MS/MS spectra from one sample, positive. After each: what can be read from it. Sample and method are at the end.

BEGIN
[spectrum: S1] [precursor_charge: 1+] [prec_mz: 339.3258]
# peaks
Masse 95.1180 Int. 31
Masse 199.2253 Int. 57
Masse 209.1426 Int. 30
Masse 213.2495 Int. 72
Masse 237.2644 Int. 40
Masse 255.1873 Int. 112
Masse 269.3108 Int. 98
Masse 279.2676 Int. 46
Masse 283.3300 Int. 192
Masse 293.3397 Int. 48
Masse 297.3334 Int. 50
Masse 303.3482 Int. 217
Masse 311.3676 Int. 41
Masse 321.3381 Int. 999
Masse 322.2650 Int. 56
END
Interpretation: The ion is C22H43O2+. This scan alone may not settle the call. Some main peaks are unassigned, so the spectrum may be mixed. RT = 35.6 min

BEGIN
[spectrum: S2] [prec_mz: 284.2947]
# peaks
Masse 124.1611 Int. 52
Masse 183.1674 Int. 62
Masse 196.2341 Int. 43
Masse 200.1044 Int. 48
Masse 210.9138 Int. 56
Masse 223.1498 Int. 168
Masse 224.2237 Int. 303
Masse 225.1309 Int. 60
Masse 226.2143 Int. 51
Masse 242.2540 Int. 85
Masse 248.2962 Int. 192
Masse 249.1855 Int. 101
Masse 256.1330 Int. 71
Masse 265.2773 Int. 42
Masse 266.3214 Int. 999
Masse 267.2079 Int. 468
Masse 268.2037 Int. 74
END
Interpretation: The ion is C18H38NO+. RT = 35.6 min

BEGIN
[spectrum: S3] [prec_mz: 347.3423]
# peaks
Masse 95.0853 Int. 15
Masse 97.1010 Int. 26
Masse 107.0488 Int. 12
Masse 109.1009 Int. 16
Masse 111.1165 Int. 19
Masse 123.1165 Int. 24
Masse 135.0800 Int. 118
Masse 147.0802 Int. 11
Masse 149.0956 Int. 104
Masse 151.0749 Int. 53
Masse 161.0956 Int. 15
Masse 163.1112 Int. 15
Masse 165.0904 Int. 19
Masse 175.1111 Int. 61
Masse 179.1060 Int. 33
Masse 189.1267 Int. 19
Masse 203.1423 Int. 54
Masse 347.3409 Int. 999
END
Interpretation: Small ions: 123.1165 C9H15+, 111.1165 C8H15+, 109.1009 C8H13+, 97.1010 C7H13+, 95.0853 C7H11+. RT = 36.7 min

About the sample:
Organism: Homo sapiens
Acquired on: LTQ Orbitrap Velos
Run details: method: lipidomics LC-MS/MS, HSST3 column, positive mode; material: primary lung fibroblasts; time: 36 h; treatment: icMERS-CoV infection
Study: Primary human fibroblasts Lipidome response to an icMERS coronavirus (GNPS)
